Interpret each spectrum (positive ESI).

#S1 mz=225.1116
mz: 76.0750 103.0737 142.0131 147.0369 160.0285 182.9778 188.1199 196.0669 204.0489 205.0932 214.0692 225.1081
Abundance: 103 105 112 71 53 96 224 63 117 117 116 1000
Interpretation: By mass alone: 76.0750 C3H10NO+. No confident formula. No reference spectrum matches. Eluted at 48 s.

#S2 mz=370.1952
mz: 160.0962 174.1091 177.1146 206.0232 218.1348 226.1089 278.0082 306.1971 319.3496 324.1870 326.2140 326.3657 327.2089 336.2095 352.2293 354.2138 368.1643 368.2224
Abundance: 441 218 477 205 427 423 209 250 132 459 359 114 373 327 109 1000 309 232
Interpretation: Precursor loses H2S to 336.2095, CH2O2 to 324.1870. No confident formula. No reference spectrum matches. Eluted at 133 s.

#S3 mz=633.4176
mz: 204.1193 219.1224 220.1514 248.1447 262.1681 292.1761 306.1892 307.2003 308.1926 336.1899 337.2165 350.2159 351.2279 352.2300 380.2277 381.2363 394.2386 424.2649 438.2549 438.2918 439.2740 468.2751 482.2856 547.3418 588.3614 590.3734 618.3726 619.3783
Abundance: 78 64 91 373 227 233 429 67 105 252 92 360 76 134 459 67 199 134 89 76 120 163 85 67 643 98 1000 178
assignment: - [C10H19O5+] [C10H22NO4+] [C18H18N+] - [C13H26NO6+] [C14H28NO6+] [C17H27N2O3+] - - [C23H29O2+] - - [C16H34NO7+] - - - - - - - - - - [C26H54NO13+ (C2H7N lost)] [C26H56NO13+ (C2H5N lost)] - -
Interpretation: Best ion formula, uncertain: C28H61N2O13+. Another ion of the same compound would help confirm this. Eluted at 172 s.

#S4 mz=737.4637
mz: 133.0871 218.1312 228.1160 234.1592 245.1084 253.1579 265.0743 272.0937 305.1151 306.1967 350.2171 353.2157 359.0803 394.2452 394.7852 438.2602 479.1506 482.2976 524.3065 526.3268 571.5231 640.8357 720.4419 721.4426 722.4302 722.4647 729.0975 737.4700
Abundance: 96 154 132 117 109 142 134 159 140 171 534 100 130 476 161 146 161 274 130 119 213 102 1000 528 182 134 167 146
assignment: [C6H13O3+] - - - [C17H13N2+] [C18H21O+] - - - - [C16H32NO7+] [C16H33O8+] - [C18H36NO8+] - - - - - - - - [C32H66NO16+ (NH3 lost)] - - - - [C32H69N2O16+ (precursor)]
Interpretation: Best ion formula, uncertain: C32H69N2O16+. Another ion of the same compound would help confirm this. Eluted at 184 s.

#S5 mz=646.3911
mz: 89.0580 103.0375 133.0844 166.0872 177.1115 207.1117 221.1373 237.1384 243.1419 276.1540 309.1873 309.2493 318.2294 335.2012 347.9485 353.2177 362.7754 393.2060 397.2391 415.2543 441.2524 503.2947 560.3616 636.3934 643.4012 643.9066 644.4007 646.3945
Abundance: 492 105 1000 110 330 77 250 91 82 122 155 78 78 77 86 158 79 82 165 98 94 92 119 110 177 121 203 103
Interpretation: By mass alone: 103.0375 C4H7O3+, 89.0580 C4H9O2+. Often a marker: 89.0580 (polyethylene glycol unit); isomers are possible. No confident formula. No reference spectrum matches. Eluted at 220 s.

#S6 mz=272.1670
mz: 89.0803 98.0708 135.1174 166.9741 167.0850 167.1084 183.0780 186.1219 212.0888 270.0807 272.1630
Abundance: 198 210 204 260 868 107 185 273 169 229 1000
assignment: - - [C10H15+ (C7H7NO2 lost)] - [C13H11+ (C4H11NO2 lost)] [C10H15O2+ (C7H7N lost)] [C13H11O+ (C4H11NO lost)] - - - [C17H22NO2+ (precursor)]
Interpretation: Best ion formula, uncertain: C17H22NO2+. Likely class: Benzene and substituted derivatives. A better scan would help confirm this. Eluted at 227 s.

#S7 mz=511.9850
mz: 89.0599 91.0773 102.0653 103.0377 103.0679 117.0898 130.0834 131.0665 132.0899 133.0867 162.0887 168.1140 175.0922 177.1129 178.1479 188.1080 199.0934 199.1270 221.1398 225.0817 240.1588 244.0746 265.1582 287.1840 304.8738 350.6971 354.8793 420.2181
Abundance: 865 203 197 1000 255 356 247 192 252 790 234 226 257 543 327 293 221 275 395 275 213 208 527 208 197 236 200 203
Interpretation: By mass alone: 103.0377 C4H7O3+, 89.0599 C4H9O2+. Often a marker: 89.0599 (polyethylene glycol unit); isomers are possible. No confident formula. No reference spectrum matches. Eluted at 229 s.

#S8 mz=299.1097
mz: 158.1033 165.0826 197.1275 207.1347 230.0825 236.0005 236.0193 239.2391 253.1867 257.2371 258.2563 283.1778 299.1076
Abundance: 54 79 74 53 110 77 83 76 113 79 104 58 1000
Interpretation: Best ion formula, uncertain: C12H20NaO7+. Another ion of the same compound would help confirm this. Eluted at 232 s.

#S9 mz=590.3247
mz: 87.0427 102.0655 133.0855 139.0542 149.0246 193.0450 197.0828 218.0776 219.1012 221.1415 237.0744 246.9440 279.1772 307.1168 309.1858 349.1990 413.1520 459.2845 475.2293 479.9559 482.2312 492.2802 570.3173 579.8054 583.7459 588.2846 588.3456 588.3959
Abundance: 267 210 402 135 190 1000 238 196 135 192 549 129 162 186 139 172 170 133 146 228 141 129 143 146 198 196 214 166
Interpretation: Precursor loses HF to 570.3173. By mass alone: 87.0427 C4H7O2+. No confident formula. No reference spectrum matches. Eluted at 243 s.

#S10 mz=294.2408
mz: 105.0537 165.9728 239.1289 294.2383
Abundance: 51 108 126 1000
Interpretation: Composition C16H33NNaO2+; not identified further. Another ion of the same compound would help confirm this. Eluted at 291 s.

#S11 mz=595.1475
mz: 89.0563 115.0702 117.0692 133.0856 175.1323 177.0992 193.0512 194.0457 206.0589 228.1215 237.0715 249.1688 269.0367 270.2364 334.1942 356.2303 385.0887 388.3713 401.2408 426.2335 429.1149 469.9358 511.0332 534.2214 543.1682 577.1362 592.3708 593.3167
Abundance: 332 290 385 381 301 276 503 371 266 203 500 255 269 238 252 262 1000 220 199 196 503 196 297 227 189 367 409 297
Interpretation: Best ion formula, uncertain: C30H27O13+. A better scan would help confirm this. Eluted at 306 s.

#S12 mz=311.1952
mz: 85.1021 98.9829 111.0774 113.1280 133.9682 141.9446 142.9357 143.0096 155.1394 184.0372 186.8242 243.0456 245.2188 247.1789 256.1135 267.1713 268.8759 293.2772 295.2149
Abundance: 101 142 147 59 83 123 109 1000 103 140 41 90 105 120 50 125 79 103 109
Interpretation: Precursor loses CH2O2 + H2O to 247.1789. By mass alone: 85.1021 C6H13+. No confident formula. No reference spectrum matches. Eluted at 309 s.

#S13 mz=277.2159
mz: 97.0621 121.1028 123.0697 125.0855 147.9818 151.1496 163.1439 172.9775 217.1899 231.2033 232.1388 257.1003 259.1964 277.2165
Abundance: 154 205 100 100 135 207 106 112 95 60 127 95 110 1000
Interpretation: Best ion formula, uncertain: C18H29O2+. Possibly formed in the source. Eluted at 336 s.

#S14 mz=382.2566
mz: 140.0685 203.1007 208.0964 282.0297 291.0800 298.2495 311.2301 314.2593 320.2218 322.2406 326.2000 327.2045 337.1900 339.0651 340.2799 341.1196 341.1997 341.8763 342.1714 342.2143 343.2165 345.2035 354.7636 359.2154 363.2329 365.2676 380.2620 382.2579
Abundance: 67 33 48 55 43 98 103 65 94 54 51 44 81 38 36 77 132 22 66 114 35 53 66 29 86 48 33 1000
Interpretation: Composition C19H37NNaO5+; not identified further. Another ion of the same compound would help confirm this. Eluted at 341 s.

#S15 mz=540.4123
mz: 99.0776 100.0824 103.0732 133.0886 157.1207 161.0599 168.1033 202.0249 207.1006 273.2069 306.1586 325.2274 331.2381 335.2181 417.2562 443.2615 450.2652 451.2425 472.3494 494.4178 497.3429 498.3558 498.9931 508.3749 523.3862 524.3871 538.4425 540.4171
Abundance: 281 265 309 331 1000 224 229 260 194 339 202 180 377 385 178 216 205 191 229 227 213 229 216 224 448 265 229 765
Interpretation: Precursor loses NH3 to 523.3862, C5H8 to 472.3494. Formula candidates: C33H54N3O3+ (78% of fragment height). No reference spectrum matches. Eluted at 345 s.

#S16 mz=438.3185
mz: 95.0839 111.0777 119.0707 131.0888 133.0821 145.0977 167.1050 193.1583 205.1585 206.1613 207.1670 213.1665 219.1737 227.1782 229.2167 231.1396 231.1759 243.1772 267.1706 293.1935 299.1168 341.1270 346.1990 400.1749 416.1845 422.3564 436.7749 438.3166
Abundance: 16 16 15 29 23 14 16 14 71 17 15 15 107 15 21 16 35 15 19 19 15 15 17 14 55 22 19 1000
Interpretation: Composition C23H45NNaO5+; not identified further. Another ion of the same compound would help confirm this. Eluted at 421 s.

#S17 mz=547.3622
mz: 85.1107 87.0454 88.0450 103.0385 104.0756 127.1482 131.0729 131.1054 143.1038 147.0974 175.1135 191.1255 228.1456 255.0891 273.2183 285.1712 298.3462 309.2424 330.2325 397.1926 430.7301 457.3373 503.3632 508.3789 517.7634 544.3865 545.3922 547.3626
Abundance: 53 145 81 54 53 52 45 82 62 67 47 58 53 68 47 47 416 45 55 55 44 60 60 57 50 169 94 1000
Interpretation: By mass alone: 127.1482 C9H19+, 103.0385 C4H7O3+, 87.0454 C4H7O2+. No confident formula. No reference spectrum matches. Eluted at 426 s.

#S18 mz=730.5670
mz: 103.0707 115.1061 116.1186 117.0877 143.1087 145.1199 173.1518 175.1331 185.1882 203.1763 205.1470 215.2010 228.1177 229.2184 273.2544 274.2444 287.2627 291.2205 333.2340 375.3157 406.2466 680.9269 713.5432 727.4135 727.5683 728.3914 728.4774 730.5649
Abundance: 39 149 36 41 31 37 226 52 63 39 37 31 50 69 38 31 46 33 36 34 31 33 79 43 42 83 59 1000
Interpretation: Best ion formula, uncertain: C37H80NO12+. Another ion of the same compound would help confirm this. Eluted at 433 s.

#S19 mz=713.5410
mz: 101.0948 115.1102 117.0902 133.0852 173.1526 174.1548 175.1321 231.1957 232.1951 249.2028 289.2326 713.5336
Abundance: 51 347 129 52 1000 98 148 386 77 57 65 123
assignment: [C6H13O+] [C7H15O+] [C6H13O2+] [C6H13O3+] [C10H21O2+] - [C9H19O3+] [C13H27O3+] - [C13H29O4+] - [C37H77O12+ (precursor)]
Interpretation: Likely formula C37H76O12 ([M+H]+, ion C37H77O12+). Likely class: Organooxygen compounds. Eluted at 434 s.
Possible structures for C37H76O12 [M+H]+ (probability): 0.22 CCCCOCC(C)OCC(C)OCC(C)OCC(C)OCC(C)OCC(C)OCC(C)OCC(C)OCC(C)OCC(C)OCC(C)O; 0.15 CCCCOC(C)COC(C)COC(C)COC(C)COC(C)COC(C)COC(C)COC(C)COC(C)COC(C)COC(C)CO; 0.03 CCCCOCCCOCCCOCCCOCCCOCCCOCCCOCCCOCCCOCCCOCCCOCCCO; 0.60 not listed

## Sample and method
Organism: Homo sapiens
Instrument: maXis
Preparation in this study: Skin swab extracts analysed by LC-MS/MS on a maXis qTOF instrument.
Material: skin swab extract
Dataset: skin swabs
Accession: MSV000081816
